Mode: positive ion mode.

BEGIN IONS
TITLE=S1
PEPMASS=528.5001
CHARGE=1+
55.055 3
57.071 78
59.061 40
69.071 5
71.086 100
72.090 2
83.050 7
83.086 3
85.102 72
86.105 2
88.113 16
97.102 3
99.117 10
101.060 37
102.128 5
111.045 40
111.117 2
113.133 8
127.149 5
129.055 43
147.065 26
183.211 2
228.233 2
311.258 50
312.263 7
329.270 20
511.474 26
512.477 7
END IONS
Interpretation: Fragments: 129.055 C6H9O3+, 85.102 C6H13+, 71.086 C5H11+, 57.071 C4H9+. Ion C32H66NO4+, likely [M+NH4]+ of C32H62O4; structure open. Retention time: 677 s.
Ranked candidates for C32H62O4 [M+NH4]+: bis(11-methyldodecyl) hexanedioate, CC(C)CCCCCCCCCCOC(=O)CCCCC(=O)OCCCCCCCCCCC(C)C (0.16); ditridecyl hexanedioate, CCCCCCCCCCCCCOC(=O)CCCCC(=O)OCCCCCCCCCCCCC (0.12); not listed (0.72)

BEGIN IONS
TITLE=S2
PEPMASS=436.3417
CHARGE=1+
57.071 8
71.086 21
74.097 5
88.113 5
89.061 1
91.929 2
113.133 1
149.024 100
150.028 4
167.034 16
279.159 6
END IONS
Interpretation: Assigned ions: 149.024 C8H5O3+, 71.086 C5H11+. Ion C26H46NO4+, likely [M+NH4]+ of C26H42O4; structure open. Class: Benzene and substituted derivatives. Retention time: 679 s.
Ranked candidates for C26H42O4 [M+NH4]+: Dinonyl phthalate, CCCCCCCCCOC(=O)c1ccccc1C(=O)OCCCCCCCCC (0.11); Octyl decyl phthalate, CCCCCCCCCCOC(=O)c1ccccc1C(=O)OCCCCCCCC (0.05); 1-O-heptyl 2-O-undecyl benzene-1,2-dicarboxylate, CCCCCCCCCCCOC(=O)c1ccccc1C(=O)OCCCCCCC (0.04); bis(2-ethylheptyl) benzene-1,2-dicarboxylate, CCCCCC(CC)COC(=O)c1ccccc1C(=O)OCC(CC)CCCCC (0.03); not listed (0.77)

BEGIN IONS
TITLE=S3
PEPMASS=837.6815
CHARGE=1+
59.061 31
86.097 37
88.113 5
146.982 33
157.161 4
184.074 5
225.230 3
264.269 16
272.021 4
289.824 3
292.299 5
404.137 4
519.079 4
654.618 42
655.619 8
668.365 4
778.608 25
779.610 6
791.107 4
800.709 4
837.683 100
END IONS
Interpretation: Fragment formulas: 654.618 C42H81NNaO2+, 146.982 C2H5NaO4P+, 86.097 C5H12N+, 59.061 C2H7N2+. Ion C47H95N2NaO6P+, likely [M+Na]+ of C47H95N2O6P; structure open. Retention time: 685 s.

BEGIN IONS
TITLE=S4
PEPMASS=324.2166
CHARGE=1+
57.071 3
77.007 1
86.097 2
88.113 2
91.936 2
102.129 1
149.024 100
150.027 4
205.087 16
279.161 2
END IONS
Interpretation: [M+NH4]+ of C18H26O4; a weak lead is 2-O-(3-methylbutyl) 1-O-pentyl benzene-1,2-dicarboxylate, CCCCCOC(=O)c1ccccc1C(=O)OCCC(C)C or something close to it. Class: Benzene and substituted derivatives. Retention time: 689 s.

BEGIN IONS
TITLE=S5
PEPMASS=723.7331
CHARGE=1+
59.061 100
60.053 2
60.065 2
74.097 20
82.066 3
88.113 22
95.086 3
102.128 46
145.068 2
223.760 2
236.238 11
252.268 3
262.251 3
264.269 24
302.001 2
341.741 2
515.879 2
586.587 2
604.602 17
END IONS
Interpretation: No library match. Formula candidates: C46H95N2O3+ (67% of fragment height). If right, neutral C46H94N2O3, [M+H]+. Under C46H95N2O3+: main product ions: 264.269 C18H34N+, 236.238 C16H30N+, 102.128 C6H16N+, 88.113 C5H14N+, 74.097 C4H12N+, 59.061 C2H7N2+. Retention time: 690 s.

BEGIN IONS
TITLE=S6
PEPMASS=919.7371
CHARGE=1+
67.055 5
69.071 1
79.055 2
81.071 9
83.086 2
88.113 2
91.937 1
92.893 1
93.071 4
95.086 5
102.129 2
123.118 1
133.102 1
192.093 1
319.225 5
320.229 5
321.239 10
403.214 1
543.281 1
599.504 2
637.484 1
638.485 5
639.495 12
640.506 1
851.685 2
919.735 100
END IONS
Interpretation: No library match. Formula: undetermined. Small ions: 102.129 C6H16N+, 95.086 C7H11+, 93.071 C7H9+, 88.113 C5H14N+, 83.086 C6H11+, 81.071 C6H9+, 79.055 C6H7+, 67.055 C5H7+. Retention time: 696 s.

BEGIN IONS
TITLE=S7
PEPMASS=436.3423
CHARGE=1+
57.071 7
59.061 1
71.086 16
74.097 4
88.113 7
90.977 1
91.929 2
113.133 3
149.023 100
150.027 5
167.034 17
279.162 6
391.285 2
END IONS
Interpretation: Ion C26H46NO4+, likely [M+NH4]+ of C26H42O4; structure open. Class: Benzene and substituted derivatives. Retention time: 699 s.
Ranked candidates for C26H42O4 [M+NH4]+: Dinonyl phthalate, CCCCCCCCCOC(=O)c1ccccc1C(=O)OCCCCCCCCC (0.11); Octyl decyl phthalate, CCCCCCCCCCOC(=O)c1ccccc1C(=O)OCCCCCCCC (0.05); 1-O-heptyl 2-O-undecyl benzene-1,2-dicarboxylate, CCCCCCCCCCCOC(=O)c1ccccc1C(=O)OCCCCCCC (0.04); bis(2-ethylheptyl) benzene-1,2-dicarboxylate, CCCCCC(CC)COC(=O)c1ccccc1C(=O)OCC(CC)CCCCC (0.03); not listed (0.77)

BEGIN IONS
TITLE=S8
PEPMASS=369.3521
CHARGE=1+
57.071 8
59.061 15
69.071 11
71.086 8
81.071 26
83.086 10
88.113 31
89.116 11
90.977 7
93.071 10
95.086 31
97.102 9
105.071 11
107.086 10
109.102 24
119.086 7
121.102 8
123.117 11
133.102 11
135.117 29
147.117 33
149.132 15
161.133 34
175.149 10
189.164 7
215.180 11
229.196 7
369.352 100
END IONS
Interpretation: Assigned ions: 161.133 C12H17+, 147.117 C11H15+. Tentative composition C27H45+. May be an in-source fragment. Retention time: 707 s.

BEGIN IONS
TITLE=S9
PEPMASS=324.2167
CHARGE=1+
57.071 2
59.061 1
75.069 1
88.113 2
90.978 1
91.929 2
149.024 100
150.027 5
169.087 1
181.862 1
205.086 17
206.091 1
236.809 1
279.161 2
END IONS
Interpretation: [M+NH4]+ of C18H26O4; a weak lead is 2-O-(3-methylbutyl) 1-O-pentyl benzene-1,2-dicarboxylate, CCCCCOC(=O)c1ccccc1C(=O)OCCC(C)C or something close to it. Class: Benzene and substituted derivatives. Retention time: 713 s.

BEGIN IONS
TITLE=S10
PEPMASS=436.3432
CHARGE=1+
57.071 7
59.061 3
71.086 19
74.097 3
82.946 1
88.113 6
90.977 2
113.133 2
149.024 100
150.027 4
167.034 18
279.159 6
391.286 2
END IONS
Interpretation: Main product ions: 149.024 C8H5O3+, 71.086 C5H11+. Ion C26H46NO4+, likely [M+NH4]+ of C26H42O4; structure open. Class: Benzene and substituted derivatives. Retention time: 721 s.
Ranked candidates for C26H42O4 [M+NH4]+: Dinonyl phthalate, CCCCCCCCCOC(=O)c1ccccc1C(=O)OCCCCCCCCC (0.11); Octyl decyl phthalate, CCCCCCCCCCOC(=O)c1ccccc1C(=O)OCCCCCCCC (0.05); 1-O-heptyl 2-O-undecyl benzene-1,2-dicarboxylate, CCCCCCCCCCCOC(=O)c1ccccc1C(=O)OCCCCCCC (0.04); bis(2-ethylheptyl) benzene-1,2-dicarboxylate, CCCCCC(CC)COC(=O)c1ccccc1C(=O)OCC(CC)CCCCC (0.03); not listed (0.77)

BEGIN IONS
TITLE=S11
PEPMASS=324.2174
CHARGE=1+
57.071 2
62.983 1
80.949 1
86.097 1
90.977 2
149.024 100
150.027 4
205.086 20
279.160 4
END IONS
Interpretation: Fragments: 279.160 C16H23O4+, 149.024 C8H5O3+. [M+NH4]+ of C18H26O4; a weak lead is 2-O-(3-methylbutyl) 1-O-pentyl benzene-1,2-dicarboxylate, CCCCCOC(=O)c1ccccc1C(=O)OCCC(C)C or something close to it. Class: Benzene and substituted derivatives. Retention time: 723 s.

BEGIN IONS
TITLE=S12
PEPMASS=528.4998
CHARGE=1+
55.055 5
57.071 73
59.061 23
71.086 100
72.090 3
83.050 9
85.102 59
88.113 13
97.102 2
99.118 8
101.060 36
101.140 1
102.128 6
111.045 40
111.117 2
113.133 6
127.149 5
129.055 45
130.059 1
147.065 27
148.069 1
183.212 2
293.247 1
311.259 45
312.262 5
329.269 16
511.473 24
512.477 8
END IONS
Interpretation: Fragments: 129.055 C6H9O3+, 111.045 C6H7O2+, 101.060 C5H9O2+, 85.102 C6H13+, 71.086 C5H11+, 57.071 C4H9+. Ion C32H66NO4+, likely [M+NH4]+ of C32H62O4; structure open. Class: Fatty Acyls. Retention time: 723 s.
Ranked candidates for C32H62O4 [M+NH4]+: bis(11-methyldodecyl) hexanedioate, CC(C)CCCCCCCCCCOC(=O)CCCCC(=O)OCCCCCCCCCCC(C)C (0.16); ditridecyl hexanedioate, CCCCCCCCCCCCCOC(=O)CCCCC(=O)OCCCCCCCCCCCCC (0.12); not listed (0.72)

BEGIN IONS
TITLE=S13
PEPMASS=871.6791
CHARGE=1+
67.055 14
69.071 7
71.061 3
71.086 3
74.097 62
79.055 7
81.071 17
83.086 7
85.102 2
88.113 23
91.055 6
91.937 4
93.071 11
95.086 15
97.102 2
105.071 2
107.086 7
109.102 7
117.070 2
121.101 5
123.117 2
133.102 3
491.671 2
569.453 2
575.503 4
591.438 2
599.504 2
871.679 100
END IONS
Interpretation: Ion formula C55H92NaO6+; adduct and structure open. Class: Glycerolipids. Another ion of the same compound would help confirm this. Retention time: 734 s.

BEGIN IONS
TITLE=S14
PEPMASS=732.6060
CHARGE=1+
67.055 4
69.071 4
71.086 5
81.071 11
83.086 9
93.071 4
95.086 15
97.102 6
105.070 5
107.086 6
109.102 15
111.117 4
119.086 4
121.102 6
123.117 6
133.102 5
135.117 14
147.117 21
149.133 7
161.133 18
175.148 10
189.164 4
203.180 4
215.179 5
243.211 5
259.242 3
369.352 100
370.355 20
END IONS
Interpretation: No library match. Formula: undetermined. Small ions: 161.133 C12H17+, 149.133 C11H17+, 147.117 C11H15+, 135.117 C10H15+, 109.102 C8H13+, 95.086 C7H11+, 83.086 C6H11+, 81.071 C6H9+. Retention time: 742 s.

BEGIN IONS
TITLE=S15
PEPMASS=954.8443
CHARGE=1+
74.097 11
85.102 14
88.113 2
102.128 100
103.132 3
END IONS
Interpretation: Tentative composition C61H112NO6+. Retention time: 751 s.

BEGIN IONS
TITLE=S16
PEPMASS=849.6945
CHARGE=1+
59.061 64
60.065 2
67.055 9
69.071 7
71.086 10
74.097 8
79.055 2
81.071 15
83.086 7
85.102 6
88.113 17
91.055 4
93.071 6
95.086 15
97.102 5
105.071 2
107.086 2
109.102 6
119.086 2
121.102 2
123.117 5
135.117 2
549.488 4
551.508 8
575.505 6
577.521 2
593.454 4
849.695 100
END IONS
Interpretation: Fragment formulas: 95.086 C7H11+, 81.071 C6H9+. Ion formula C53H94NaO6+; adduct and structure open. Retention time: 759 s.

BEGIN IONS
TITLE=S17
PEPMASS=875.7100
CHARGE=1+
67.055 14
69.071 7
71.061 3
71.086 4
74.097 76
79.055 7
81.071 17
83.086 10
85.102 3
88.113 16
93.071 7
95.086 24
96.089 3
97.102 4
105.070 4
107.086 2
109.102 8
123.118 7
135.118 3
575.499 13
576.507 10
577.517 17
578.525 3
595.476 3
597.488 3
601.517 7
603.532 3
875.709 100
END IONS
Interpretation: Ion formula C55H96NaO6+; adduct and structure open. A better scan would help confirm this. Retention time: 762 s.

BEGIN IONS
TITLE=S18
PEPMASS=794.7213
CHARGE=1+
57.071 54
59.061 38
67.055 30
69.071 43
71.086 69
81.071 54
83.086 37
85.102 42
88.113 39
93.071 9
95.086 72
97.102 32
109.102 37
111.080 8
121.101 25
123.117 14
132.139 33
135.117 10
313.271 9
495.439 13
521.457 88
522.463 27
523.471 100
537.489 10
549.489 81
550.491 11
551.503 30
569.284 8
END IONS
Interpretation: Peaks explained: 549.489 C35H65O4+, 521.457 C33H61O4+, 95.086 C7H11+, 71.086 C5H11+. Ion formula C49H96NO6+; adduct and structure open. Class: Glycerolipids. Retention time: 770 s.

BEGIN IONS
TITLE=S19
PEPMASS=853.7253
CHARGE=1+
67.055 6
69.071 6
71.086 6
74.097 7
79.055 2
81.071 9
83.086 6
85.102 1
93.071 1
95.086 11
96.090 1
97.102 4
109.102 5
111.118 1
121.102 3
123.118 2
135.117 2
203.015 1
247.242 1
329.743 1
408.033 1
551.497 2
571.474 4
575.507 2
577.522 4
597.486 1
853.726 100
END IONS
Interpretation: Ion C53H98NaO6+, likely [M+Na]+ of C53H98O6; structure open. Class: Glycerolipids. Retention time: 778 s.

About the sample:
Organism: Homo sapiens
Preparation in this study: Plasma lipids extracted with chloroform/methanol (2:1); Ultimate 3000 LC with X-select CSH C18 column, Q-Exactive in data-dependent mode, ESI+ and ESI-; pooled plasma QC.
Extract: chloroform/methanol (2:1)
Material: plasma
Title: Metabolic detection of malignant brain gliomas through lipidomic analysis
